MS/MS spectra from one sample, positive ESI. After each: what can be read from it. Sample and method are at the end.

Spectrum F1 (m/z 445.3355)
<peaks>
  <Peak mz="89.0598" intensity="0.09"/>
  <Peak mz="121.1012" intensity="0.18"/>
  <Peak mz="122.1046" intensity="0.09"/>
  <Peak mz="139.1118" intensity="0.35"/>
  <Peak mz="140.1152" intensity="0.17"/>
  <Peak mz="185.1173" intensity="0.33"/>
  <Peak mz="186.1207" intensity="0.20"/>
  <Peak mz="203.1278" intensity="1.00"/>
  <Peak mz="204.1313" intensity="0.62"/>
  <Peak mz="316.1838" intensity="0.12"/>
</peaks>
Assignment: Ion C24H46NO6+, likely [M+NH4]+ of C24H42O6; structure open. What was isolated is the M+1 isotope of that ion. Elutes at 10.3 min.

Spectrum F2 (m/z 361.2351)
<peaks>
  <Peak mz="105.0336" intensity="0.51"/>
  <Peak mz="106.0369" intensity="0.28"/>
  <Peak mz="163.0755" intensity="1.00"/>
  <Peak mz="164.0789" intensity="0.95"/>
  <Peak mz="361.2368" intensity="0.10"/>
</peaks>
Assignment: Best ion formula, uncertain: C20H34NaO4+. Elutes at 10.4 min.
Annotated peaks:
m/z 105.0336 C7H5O+
m/z 163.0755 C10H11O2+
m/z 361.2368 C20H34NaO4+ (precursor)

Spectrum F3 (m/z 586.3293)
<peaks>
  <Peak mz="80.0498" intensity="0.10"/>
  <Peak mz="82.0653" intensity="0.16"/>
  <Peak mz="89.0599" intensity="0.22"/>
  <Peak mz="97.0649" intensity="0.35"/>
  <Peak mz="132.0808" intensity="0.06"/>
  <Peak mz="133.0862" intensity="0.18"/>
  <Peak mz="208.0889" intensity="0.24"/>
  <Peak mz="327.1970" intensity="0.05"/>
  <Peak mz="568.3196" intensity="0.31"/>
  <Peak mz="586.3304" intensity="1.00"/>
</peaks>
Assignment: Losses from the precursor: H2O to 568.3196. Small ions: 133.0862 C6H13O3+, 132.0808 C9H10N+, 97.0649 C6H9O+, 89.0599 C4H9O2+, 82.0653 C5H8N+, 80.0498 C5H6N+. Commonly read as 133.0862 (polyethylene glycol unit), 89.0599 (polyethylene glycol unit), though other structures fit. Elutes at 10.4 min.

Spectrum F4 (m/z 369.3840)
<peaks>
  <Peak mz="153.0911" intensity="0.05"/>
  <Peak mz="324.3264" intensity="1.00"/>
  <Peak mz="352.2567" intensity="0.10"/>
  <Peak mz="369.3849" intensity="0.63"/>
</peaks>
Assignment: Best ion formula, uncertain: C23H49N2O+. The call may need more than this one scan. Elutes at 10.5 min.
Annotated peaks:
m/z 324.3264 C21H42NO+ (loss of C2H7N)
m/z 369.3849 C23H49N2O+ (precursor)
Ranked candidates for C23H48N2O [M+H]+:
0.44 Stearamidopropyl dimethylamine, CCCCCCCCCCCCCCCCCC(=O)NCCCN(C)C
0.56 something else

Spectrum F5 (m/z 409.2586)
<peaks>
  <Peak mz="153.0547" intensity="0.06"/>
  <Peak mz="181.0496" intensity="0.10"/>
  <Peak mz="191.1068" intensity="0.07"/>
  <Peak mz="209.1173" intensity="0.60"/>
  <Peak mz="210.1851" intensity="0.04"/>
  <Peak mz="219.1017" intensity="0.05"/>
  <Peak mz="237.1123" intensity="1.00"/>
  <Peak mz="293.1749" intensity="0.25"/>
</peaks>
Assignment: Ion C23H37O6+, likely [M+H]+ of C23H36O6; structure open. Elutes at 10.5 min.
Annotated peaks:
m/z 153.0547 C8H9O3+
m/z 181.0496 C9H9O4+
m/z 191.1068 C12H15O2+
m/z 209.1173 C12H17O3+
m/z 219.1017 C13H15O3+
m/z 237.1123 C13H17O4+
m/z 293.1749 C17H25O4+

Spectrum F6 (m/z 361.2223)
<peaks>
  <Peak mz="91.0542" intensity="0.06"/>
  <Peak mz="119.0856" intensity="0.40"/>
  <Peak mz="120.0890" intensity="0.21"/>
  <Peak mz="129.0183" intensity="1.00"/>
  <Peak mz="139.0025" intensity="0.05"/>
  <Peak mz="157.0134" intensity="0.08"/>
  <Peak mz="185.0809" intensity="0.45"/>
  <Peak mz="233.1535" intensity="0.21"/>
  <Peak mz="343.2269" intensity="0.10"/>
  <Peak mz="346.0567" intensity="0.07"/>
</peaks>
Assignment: [M+H]+ of C18H32O7; best candidate, uncertain: Tributyl citrate, CCCCOC(=O)CC(O)(CC(=O)OCCCC)C(=O)OCCCC. Class: Carboxylic acids and derivatives. Elutes at 10.5 min.
Annotated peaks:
m/z 91.0542 C7H7+
m/z 119.0856 C9H11+
m/z 129.0183 C5H5O4+
m/z 157.0134 C6H5O5+
m/z 185.0809 C9H13O4+
m/z 233.1535 C15H21O2+
Ranked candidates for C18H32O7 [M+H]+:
0.56 Tributyl citrate, CCCCOC(=O)CC(O)(CC(=O)OCCCC)C(=O)OCCCC
0.12 dibutyl 2-(1-butylperoxyethenyl)-2-hydroxybutanedioate, C=C(OOCCCC)C(O)(CC(=O)OCCCC)C(=O)OCCCC
0.09 tris(2-methylpropyl) 2-hydroxypropane-1,2,3-tricarboxylate, CC(C)COC(=O)CC(O)(CC(=O)OCC(C)C)C(=O)OCC(C)C
0.04 CCCCOC(=O)CC(O)(CC(=O)OCC(C)C)C(=O)OCCCC
0.04 CCCCOC(=O)CC(O)(CC(=O)OCC(C)C)C(=O)OCC(C)C
0.15 something else

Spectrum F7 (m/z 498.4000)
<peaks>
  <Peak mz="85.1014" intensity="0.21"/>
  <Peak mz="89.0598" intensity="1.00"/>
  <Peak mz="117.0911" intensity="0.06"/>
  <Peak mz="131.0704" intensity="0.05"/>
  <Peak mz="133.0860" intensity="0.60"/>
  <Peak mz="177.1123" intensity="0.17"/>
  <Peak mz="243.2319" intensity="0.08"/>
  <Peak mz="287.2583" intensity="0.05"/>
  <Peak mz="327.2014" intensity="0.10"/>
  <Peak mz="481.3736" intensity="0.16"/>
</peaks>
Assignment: Tentatively CCCCCCCCCCCOCCOCCOCCOCCOCCOCCOCCO or a related isomer (C25H52O8, [M+NH4]+). Class: Organooxygen compounds. Elutes at 10.5 min.
Annotated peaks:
m/z 85.1014 C6H13+
m/z 89.0598 C4H9O2+
m/z 117.0911 C6H13O2+
m/z 131.0704 C6H11O3+
m/z 133.0860 C6H13O3+
m/z 177.1123 C8H17O4+
m/z 243.2319 C15H31O2+
m/z 327.2014 C14H31O8+
m/z 481.3736 C25H53O8+ (loss of NH3)
Ranked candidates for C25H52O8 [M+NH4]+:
0.56 CCCCCCCCCCCOCCOCCOCCOCCOCCOCCOCCO
0.44 something else

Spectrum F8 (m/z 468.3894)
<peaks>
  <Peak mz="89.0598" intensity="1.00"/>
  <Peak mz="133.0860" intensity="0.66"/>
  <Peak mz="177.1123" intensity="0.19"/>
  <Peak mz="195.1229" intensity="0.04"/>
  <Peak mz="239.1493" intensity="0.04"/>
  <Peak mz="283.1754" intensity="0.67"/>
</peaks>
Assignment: Ion C24H54NO7+, likely [M+NH4]+ of C24H50O7; structure open. Class: Organooxygen compounds. Elutes at 10.5 min.
Annotated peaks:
m/z 195.1229 C8H19O5+
m/z 239.1493 C10H23O6+
m/z 283.1754 C12H27O7+
Ranked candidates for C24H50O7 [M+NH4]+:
0.21 Hexaethylene glycol monododecyl ether, CCCCCCCCCCCCOCCOCCOCCOCCOCCOCCO
0.05 CCCCCCCCCCC(C)OCCOCCOCCOCCOCCOCCO (in silico)
0.74 something else

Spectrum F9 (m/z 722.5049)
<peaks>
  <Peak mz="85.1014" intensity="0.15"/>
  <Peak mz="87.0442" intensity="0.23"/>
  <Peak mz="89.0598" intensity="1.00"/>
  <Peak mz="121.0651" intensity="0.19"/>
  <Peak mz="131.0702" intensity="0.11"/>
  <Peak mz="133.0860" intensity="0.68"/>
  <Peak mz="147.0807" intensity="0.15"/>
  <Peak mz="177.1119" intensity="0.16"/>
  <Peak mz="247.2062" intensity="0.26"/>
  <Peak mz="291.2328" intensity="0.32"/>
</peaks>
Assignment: Tentatively CCCCCCCCCc1ccc(OCCOCCOCCOCCOCCOCCOCCOCCOCCOCCOCCO)cc1 or a related isomer (C37H68O12, [M+NH4]+). Class: Phenol ethers. Elutes at 10.5 min.
Annotated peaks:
m/z 85.1014 C6H13+
m/z 87.0442 C4H7O2+
m/z 89.0598 C4H9O2+
m/z 121.0651 C8H9O+
m/z 131.0702 C6H11O3+
m/z 133.0860 C6H13O3+
m/z 147.0807 C10H11O+
m/z 177.1119 C8H17O4+
m/z 247.2062 C17H27O+
m/z 291.2328 C19H31O2+
Ranked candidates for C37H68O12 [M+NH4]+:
0.37 CCCCCCCCCc1ccc(OCCOCCOCCOCCOCCOCCOCCOCCOCCOCCOCCO)cc1
0.11 CCCCCCC(C)(C)c1ccc(OCCOCCOCCOCCOCCOCCOCCOCCOCCOCCOCCO)cc1
0.06 CCC(C)CCC(CC)c1ccc(OCCOCCOCCOCCOCCOCCOCCOCCOCCOCCOCCO)cc1
0.46 something else

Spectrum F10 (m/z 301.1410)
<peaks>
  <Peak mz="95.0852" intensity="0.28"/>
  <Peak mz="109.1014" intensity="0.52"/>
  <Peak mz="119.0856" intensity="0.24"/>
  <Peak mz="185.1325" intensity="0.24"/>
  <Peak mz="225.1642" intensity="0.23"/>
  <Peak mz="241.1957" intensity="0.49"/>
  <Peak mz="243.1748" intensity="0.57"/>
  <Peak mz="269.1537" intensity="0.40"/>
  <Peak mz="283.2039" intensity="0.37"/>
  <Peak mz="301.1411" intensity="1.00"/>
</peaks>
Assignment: Best ion formula, uncertain: C16H22NaO4+. Elutes at 10.5 min.
Annotated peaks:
m/z 95.0852 C7H11+
m/z 109.1014 C8H13+
m/z 119.0856 C9H11+
m/z 185.1325 C14H17+
m/z 301.1411 C16H22NaO4+ (precursor)

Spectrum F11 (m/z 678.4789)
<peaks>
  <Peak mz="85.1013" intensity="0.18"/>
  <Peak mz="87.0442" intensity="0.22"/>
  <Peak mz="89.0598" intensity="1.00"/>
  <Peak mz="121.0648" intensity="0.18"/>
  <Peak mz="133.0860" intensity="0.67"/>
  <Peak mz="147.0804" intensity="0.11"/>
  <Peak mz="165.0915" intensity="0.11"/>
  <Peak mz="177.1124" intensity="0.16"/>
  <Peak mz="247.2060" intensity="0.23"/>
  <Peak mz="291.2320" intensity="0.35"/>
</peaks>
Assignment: Tentatively CCCCCCCCCc1ccc(OCCOCCOCCOCCOCCOCCOCCOCCOCCOCCO)cc1 or a related isomer (C35H64O11, [M+NH4]+). Class: Phenol ethers. Elutes at 10.5 min.
Annotated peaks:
m/z 85.1013 C6H13+
m/z 87.0442 C4H7O2+
m/z 89.0598 C4H9O2+
m/z 121.0648 C8H9O+
m/z 133.0860 C6H13O3+
m/z 147.0804 C10H11O+
m/z 165.0915 C10H13O2+
m/z 177.1124 C8H17O4+
m/z 247.2060 C17H27O+
m/z 291.2320 C19H31O2+
Ranked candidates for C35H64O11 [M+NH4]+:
0.18 CCCCCCCCCc1ccc(OCCOCCOCCOCCOCCOCCOCCOCCOCCOCCO)cc1
0.14 CCCCCCC(C)(C)c1ccc(OCCOCCOCCOCCOCCOCCOCCOCCOCCOCCO)cc1
0.06 CC(C)CC(C)CC(C)c1ccc(OCCOCCOCCOCCOCCOCCOCCOCCOCCOCCO)cc1
0.62 something else

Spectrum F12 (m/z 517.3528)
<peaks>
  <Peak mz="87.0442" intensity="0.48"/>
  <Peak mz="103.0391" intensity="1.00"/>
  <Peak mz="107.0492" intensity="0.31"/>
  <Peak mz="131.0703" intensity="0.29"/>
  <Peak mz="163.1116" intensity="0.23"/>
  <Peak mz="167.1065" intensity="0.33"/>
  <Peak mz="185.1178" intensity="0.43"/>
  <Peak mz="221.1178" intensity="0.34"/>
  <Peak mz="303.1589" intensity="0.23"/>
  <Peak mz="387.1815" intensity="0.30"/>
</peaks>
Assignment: Best ion formula, uncertain: C31H49O6+. Elutes at 10.6 min.
Annotated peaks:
m/z 87.0442 C4H7O2+
m/z 103.0391 C4H7O3+
m/z 107.0492 C7H7O+
m/z 131.0703 C6H11O3+
m/z 163.1116 C11H15O+
m/z 167.1065 C10H15O2+
m/z 185.1178 C10H17O3+
m/z 221.1178 C13H17O3+
m/z 303.1589 C18H23O4+

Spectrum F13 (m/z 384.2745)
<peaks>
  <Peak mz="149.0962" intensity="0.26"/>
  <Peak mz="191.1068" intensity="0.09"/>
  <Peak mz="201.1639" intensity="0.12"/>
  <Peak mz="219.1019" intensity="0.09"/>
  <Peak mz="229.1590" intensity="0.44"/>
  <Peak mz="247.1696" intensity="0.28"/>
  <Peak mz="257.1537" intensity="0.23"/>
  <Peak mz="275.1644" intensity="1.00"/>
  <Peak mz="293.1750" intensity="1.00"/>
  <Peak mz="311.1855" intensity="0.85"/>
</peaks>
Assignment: Ion C21H38NO5+, likely [M+NH4]+ of C21H34O5; structure open. Some main peaks are unassigned, so the spectrum may be mixed. Elutes at 10.6 min.

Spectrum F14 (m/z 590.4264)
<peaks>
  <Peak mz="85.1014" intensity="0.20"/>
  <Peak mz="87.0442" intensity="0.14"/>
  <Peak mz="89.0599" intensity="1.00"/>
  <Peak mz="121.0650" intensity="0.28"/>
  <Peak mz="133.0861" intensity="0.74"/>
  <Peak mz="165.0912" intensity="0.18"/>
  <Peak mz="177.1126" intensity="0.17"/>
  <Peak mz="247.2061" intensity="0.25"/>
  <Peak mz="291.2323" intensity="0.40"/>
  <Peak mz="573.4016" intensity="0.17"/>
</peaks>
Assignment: Tentatively CCCCCCCCCc1ccc(OCCOCCOCCOCCOCCOCCOCCOCCO)cc1 or a related isomer (C31H56O9, [M+NH4]+). Class: Phenol ethers. Elutes at 10.6 min.
Annotated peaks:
m/z 85.1014 C6H13+
m/z 87.0442 C4H7O2+
m/z 121.0650 C8H9O+
m/z 165.0912 C10H13O2+
m/z 247.2061 C17H27O+
m/z 291.2323 C19H31O2+
m/z 573.4016 C31H57O9+ (loss of NH3)
Ranked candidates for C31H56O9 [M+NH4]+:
0.30 CCCCCCCCCc1ccc(OCCOCCOCCOCCOCCOCCOCCOCCO)cc1
0.20 CCCCCCC(C)(C)c1ccc(OCCOCCOCCOCCOCCOCCOCCOCCO)cc1
0.50 something else

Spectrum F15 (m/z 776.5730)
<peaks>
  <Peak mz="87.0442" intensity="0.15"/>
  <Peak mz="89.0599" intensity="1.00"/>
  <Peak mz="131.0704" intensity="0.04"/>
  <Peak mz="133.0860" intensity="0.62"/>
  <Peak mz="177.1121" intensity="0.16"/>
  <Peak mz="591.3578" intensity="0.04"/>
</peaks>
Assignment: Best ion formula, uncertain: C38H82NO14+. Class: Organooxygen compounds. Elutes at 10.6 min.
Annotated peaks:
m/z 87.0442 C4H7O2+
m/z 89.0599 C4H9O2+
m/z 131.0704 C6H11O3+
m/z 133.0860 C6H13O3+
m/z 177.1121 C8H17O4+
m/z 591.3578 C26H55O14+
Ranked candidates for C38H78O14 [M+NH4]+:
0.42 CCCCCCCCCCCCOCCOCCOCCOCCOCCOCCOCCOCCOCCOCCOCCOCCOCCO
0.58 something else

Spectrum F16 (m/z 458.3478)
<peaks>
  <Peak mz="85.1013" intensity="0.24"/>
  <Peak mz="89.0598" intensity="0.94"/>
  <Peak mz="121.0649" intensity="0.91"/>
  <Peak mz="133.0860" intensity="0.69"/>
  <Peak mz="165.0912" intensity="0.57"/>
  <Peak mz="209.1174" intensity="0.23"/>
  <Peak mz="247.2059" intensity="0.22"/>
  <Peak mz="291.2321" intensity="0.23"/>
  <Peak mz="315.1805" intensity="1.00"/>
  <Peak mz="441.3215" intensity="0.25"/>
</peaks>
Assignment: Tentatively CCCCCCCCCc1ccc(OCCOCCOCCOCCOCCO)cc1 or a related isomer (C25H44O6, [M+NH4]+). Class: Benzene and substituted derivatives. Elutes at 10.6 min.
Annotated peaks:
m/z 85.1013 C6H13+
m/z 121.0649 C8H9O+
m/z 165.0912 C10H13O2+
m/z 209.1174 C12H17O3+
m/z 247.2059 C17H27O+
m/z 315.1805 C16H27O6+
m/z 441.3215 C25H45O6+ (loss of NH3)
Ranked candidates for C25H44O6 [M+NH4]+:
0.28 CCCCCCC(C)(C)c1ccc(OCCOCCOCCOCCOCCO)cc1
0.14 CCCCCCCCCc1ccc(OCCOCCOCCOCCOCCO)cc1
0.58 something else

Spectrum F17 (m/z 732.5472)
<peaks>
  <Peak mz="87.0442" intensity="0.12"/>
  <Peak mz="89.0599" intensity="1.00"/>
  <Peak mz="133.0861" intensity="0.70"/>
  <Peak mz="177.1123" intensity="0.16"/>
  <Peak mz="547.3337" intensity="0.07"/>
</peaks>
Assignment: Tentatively CCCCCCCCCCCCOCCOCCOCCOCCOCCOCCOCCOCCOCCOCCOCCOCCO or a related isomer (C36H74O13, [M+NH4]+). Class: Organooxygen compounds. Elutes at 10.6 min.
Annotated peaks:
m/z 87.0442 C4H7O2+
m/z 89.0599 C4H9O2+
m/z 133.0861 C6H13O3+
m/z 177.1123 C8H17O4+
m/z 547.3337 C24H51O13+
Ranked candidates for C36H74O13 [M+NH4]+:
0.53 CCCCCCCCCCCCOCCOCCOCCOCCOCCOCCOCCOCCOCCOCCOCCOCCO
0.47 something else

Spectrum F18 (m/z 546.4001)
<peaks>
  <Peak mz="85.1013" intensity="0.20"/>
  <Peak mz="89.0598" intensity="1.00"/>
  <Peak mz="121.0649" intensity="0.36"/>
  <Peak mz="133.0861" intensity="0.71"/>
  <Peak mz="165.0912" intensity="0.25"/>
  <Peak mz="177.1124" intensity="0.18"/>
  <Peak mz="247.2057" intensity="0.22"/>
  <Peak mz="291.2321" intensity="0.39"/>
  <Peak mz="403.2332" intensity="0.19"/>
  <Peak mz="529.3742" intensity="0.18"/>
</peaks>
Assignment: Tentatively CCCCCCCCCc1ccc(OCCOCCOCCOCCOCCOCCOCCO)cc1 or a related isomer (C29H52O8, [M+NH4]+). Class: Benzene and substituted derivatives. Elutes at 10.6 min.
Annotated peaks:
m/z 85.1013 C6H13+
m/z 121.0649 C8H9O+
m/z 165.0912 C10H13O2+
m/z 247.2057 C17H27O+
m/z 291.2321 C19H31O2+
m/z 403.2332 C20H35O8+
m/z 529.3742 C29H53O8+ (loss of NH3)
Ranked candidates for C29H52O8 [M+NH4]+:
0.22 CCCCCCCCCc1ccc(OCCOCCOCCOCCOCCOCCOCCO)cc1
0.18 CCCCCCC(C)(C)c1ccc(OCCOCCOCCOCCOCCOCCOCCO)cc1
0.60 something else

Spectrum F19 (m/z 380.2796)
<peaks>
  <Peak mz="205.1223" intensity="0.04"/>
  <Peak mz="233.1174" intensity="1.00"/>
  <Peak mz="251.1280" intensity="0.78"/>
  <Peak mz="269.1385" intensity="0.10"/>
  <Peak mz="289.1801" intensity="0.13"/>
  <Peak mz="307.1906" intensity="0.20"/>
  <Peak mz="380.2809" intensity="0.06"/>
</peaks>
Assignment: Ion C22H38NO4+, likely [M+NH4]+ of C22H34O4; structure open. Some main peaks are unassigned, so the spectrum may be mixed. Elutes at 10.6 min.

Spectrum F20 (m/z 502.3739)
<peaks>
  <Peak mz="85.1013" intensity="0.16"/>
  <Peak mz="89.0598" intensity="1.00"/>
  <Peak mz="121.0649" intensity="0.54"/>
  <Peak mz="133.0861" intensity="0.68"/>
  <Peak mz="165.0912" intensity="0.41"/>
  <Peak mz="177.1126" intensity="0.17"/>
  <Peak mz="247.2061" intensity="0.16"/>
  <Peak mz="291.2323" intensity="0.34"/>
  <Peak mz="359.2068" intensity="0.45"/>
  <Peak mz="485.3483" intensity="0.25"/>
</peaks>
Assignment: Tentatively CCCCCCCCCc1ccc(OCCOCCOCCOCCOCCOCCO)cc1 or a related isomer (C27H48O7, [M+NH4]+). Class: Benzene and substituted derivatives. Elutes at 10.6 min.
Annotated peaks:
m/z 85.1013 C6H13+
m/z 121.0649 C8H9O+
m/z 165.0912 C10H13O2+
m/z 247.2061 C17H27O+
m/z 359.2068 C18H31O7+
m/z 485.3483 C27H49O7+ (loss of NH3)
Ranked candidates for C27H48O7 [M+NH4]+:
0.21 CCCCCCC(C)(C)c1ccc(OCCOCCOCCOCCOCCOCCO)cc1
0.14 CCCCCCCCCc1ccc(OCCOCCOCCOCCOCCOCCO)cc1
0.65 something else

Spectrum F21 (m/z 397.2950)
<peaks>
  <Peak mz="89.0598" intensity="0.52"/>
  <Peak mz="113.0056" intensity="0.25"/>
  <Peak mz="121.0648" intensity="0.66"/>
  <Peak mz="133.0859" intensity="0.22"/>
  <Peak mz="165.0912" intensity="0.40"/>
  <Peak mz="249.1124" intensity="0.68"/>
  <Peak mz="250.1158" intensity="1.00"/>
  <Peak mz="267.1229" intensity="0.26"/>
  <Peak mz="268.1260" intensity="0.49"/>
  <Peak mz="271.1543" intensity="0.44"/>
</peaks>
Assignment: Ion C23H41O5+, likely [M+H]+ of C23H40O5; structure open. Some main peaks are unassigned, so the spectrum may be mixed. Elutes at 10.6 min.

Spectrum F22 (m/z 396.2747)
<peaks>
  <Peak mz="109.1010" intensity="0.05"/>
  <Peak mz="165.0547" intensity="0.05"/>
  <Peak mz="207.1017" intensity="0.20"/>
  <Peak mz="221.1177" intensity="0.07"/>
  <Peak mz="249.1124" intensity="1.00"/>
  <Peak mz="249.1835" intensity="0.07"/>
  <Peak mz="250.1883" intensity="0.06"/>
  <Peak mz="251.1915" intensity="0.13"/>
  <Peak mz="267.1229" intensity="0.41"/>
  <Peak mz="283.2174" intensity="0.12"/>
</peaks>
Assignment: Ion C22H38NO5+, likely [M+NH4]+ of C22H34O5; structure open. Some main peaks are unassigned, so the spectrum may be mixed. Elutes at 10.6 min.

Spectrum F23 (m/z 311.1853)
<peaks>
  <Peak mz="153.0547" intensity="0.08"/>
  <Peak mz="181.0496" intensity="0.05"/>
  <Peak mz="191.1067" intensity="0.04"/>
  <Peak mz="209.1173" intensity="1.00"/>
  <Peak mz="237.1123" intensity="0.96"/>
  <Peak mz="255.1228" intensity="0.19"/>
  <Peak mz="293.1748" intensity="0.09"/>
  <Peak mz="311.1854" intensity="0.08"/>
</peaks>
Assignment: Best ion formula, uncertain: C17H27O5+. Elutes at 10.6 min.
Annotated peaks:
m/z 153.0547 C8H9O3+
m/z 181.0496 C9H9O4+
m/z 191.1067 C12H15O2+
m/z 209.1173 C12H17O3+
m/z 237.1123 C13H17O4+ (loss of C4H10O)
m/z 255.1228 C13H19O5+ (loss of C4H8)
m/z 293.1748 C17H25O4+ (loss of H2O)
m/z 311.1854 C17H27O5+ (precursor)

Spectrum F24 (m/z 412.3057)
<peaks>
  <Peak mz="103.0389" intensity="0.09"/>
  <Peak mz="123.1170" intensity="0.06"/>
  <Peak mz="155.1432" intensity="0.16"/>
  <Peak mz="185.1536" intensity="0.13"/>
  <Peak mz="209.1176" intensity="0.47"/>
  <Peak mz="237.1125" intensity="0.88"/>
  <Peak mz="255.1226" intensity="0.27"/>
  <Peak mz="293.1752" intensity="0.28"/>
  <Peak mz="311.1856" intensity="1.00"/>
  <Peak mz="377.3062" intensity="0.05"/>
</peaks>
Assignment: Ion C23H42NO5+, likely [M+NH4]+ of C23H38O5; structure open. Elutes at 10.7 min.
Annotated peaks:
m/z 103.0389 C4H7O3+
m/z 123.1170 C9H15+
m/z 155.1432 C10H19O+
m/z 185.1536 C11H21O2+
m/z 209.1176 C12H17O3+
m/z 255.1226 C13H19O5+
m/z 311.1856 C17H27O5+

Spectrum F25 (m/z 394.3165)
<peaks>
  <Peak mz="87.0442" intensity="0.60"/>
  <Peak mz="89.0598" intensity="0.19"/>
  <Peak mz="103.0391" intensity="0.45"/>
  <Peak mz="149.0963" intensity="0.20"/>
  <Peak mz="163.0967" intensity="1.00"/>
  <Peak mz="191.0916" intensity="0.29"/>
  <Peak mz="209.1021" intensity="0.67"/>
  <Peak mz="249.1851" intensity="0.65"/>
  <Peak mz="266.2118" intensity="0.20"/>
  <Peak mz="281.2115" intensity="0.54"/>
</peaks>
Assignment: Ion C20H44NO6+, likely [M+NH4]+ of C20H40O6; structure open. A better scan would help confirm this. Elutes at 10.7 min.
Annotated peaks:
m/z 87.0442 C4H7O2+
m/z 89.0598 C4H9O2+
m/z 103.0391 C4H7O3+
m/z 149.0963 C10H13O+
m/z 163.0967 C7H15O4+
m/z 191.0916 C8H15O5+
m/z 209.1021 C8H17O6+
m/z 281.2115 C17H29O3+

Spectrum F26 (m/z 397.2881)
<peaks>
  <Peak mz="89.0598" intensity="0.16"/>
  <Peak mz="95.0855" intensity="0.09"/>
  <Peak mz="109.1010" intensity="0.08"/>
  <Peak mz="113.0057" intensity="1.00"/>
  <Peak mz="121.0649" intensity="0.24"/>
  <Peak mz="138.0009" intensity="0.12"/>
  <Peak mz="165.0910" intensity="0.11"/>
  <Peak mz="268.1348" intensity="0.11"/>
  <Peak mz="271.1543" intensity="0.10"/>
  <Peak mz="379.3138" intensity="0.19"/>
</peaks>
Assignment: Small ions: 121.0649 C8H9O+, 109.1010 C8H13+, 95.0855 C7H11+, 89.0598 C4H9O2+. Commonly read as 89.0598 (polyethylene glycol unit), though other structures fit. Elutes at 10.7 min.

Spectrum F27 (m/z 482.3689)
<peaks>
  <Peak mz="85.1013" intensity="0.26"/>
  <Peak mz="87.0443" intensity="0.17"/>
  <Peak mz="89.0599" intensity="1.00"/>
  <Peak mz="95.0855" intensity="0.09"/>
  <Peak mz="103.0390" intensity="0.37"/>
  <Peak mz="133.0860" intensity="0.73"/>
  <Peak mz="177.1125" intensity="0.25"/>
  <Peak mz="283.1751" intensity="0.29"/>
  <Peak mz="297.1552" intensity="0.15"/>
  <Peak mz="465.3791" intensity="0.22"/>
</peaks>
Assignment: Ion C24H52NO8+, likely [M+NH4]+ of C24H48O8; structure open. Elutes at 10.7 min.
Annotated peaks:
m/z 85.1013 C6H13+
m/z 87.0443 C4H7O2+
m/z 89.0599 C4H9O2+
m/z 95.0855 C7H11+
m/z 103.0390 C4H7O3+
m/z 133.0860 C6H13O3+
m/z 177.1125 C8H17O4+
m/z 283.1751 C12H27O7+
m/z 297.1552 C12H25O8+
Ranked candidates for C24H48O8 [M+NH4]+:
0.24 3,6,9,12,15,18-Hexaoxatriacontanoic acid, CCCCCCCCCCCCOCCOCCOCCOCCOCCOCC(=O)O
0.76 something else

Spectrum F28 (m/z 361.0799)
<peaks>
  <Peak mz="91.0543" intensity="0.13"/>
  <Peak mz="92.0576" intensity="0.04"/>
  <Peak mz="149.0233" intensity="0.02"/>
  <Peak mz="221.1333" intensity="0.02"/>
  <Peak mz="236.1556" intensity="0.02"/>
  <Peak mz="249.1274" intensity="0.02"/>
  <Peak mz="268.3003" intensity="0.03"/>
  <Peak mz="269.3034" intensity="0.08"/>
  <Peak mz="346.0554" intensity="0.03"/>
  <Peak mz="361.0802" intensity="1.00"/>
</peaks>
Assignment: Small ions: 91.0543 C7H7+. Commonly read as 91.0543 (benzyl or tropylium), though other structures fit. Elutes at 10.7 min.

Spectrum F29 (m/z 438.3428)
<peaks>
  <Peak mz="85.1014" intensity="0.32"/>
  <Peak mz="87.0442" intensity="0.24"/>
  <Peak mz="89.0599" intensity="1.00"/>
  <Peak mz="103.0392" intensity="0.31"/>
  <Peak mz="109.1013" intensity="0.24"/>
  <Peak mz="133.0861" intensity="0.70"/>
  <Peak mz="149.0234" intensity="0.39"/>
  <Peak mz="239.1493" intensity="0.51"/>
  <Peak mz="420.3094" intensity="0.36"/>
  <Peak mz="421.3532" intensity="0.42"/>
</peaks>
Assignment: Tentatively CCCCCCCCCCCC(=O)OCCOCCOCCOCCOCCO or a related isomer (C22H44O7, [M+NH4]+). A better scan would help confirm this. Elutes at 10.7 min.
Annotated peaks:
m/z 85.1014 C6H13+
m/z 87.0442 C4H7O2+
m/z 89.0599 C4H9O2+
m/z 103.0392 C4H7O3+
m/z 109.1013 C8H13+
m/z 133.0861 C6H13O3+
m/z 239.1493 C10H23O6+
Ranked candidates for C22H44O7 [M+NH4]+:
0.35 CCCCCCCCCCCC(=O)OCCOCCOCCOCCOCCO
0.65 something else

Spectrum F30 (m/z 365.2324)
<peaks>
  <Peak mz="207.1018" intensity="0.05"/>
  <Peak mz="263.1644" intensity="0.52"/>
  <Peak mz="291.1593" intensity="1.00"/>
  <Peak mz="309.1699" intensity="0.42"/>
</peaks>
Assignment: Best ion formula, uncertain: C21H33O5+. Elutes at 10.7 min.
Annotated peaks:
m/z 207.1018 C12H15O3+
m/z 263.1644 C16H23O3+
m/z 291.1593 C17H23O4+ (loss of C4H10O)
m/z 309.1699 C17H25O5+ (loss of C4H8)

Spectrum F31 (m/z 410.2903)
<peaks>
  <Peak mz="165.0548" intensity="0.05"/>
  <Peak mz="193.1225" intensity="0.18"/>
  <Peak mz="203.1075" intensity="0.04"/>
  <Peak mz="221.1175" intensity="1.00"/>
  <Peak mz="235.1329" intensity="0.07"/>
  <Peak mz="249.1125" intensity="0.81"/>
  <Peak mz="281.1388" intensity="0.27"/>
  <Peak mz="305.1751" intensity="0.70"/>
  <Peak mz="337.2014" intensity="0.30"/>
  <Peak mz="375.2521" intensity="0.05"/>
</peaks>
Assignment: Ion C23H40NO5+, likely [M+NH4]+ of C23H36O5; structure open. Elutes at 10.7 min.
Annotated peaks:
m/z 165.0548 C9H9O3+
m/z 193.1225 C12H17O2+
m/z 203.1075 C13H15O2+
m/z 221.1175 C13H17O3+
m/z 235.1329 C14H19O3+
m/z 281.1388 C15H21O5+
m/z 337.2014 C19H29O5+ (loss of C4H11N)
m/z 375.2521 C23H35O4+ (loss of H2O + NH3)

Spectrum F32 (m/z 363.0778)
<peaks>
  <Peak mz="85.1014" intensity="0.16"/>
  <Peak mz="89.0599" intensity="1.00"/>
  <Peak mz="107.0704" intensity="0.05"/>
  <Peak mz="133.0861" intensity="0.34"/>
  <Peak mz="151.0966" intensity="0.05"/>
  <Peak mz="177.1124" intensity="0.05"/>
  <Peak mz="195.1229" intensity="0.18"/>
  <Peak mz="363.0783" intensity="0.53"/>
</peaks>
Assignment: Small ions: 133.0861 C6H13O3+, 89.0599 C4H9O2+, 85.1014 C6H13+. Commonly read as 133.0861 (polyethylene glycol unit), 89.0599 (polyethylene glycol unit), though other structures fit. Tentative formulas, best first: C10H19O14+ (score 0.14, explains 94%). Elutes at 10.8 min.

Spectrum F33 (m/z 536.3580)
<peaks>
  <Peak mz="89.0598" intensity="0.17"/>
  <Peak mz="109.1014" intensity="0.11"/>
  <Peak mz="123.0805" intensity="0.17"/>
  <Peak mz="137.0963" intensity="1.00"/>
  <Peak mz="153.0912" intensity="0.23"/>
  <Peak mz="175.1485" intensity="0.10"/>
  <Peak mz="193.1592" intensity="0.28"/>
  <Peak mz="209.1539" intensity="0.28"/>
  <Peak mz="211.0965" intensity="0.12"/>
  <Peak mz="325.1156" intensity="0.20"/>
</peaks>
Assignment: Best ion formula, uncertain: C30H50NO7+. Elutes at 10.8 min.
Annotated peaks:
m/z 109.1014 C8H13+
m/z 123.0805 C8H11O+
m/z 137.0963 C9H13O+
m/z 153.0912 C9H13O2+
m/z 175.1485 C13H19+
m/z 193.1592 C13H21O+
m/z 209.1539 C13H21O2+
m/z 211.0965 C11H15O4+
m/z 325.1156 C15H19NO7+•

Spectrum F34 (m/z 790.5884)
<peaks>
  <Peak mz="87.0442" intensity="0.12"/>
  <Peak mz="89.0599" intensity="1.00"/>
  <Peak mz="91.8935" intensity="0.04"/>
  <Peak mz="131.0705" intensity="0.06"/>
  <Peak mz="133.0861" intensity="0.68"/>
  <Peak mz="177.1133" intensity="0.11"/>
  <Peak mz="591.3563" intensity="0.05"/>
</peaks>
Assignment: Ion C39H84NO14+, likely [M+NH4]+ of C39H80O14; structure open. Class: Organooxygen compounds. Elutes at 10.8 min.
Annotated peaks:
m/z 87.0442 C4H7O2+
m/z 89.0599 C4H9O2+
m/z 131.0705 C6H11O3+
m/z 133.0861 C6H13O3+
Ranked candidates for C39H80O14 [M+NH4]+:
0.30 CCCCCCCCCCCCCOCCOCCOCCOCCOCCOCCOCCOCCOCCOCCOCCOCCOCCO
0.04 CCCCCCCCCCCC(C)OCCOCCOCCOCCOCCOCCOCCOCCOCCOCCOCCOCCOCCO (in silico)
0.04 CC(C)CCCCCCCCCCOCCOCCOCCOCCOCCOCCOCCOCCOCCOCCOCCOCCOCCO
0.62 something else

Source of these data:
Source given for the study: Ocean Environmental Samples
Acquired on: Q Exactive
Sample metadata: method: Q Exactive LC-MS
Project: 220420 PlumesBlooms EnvMetabOrbi
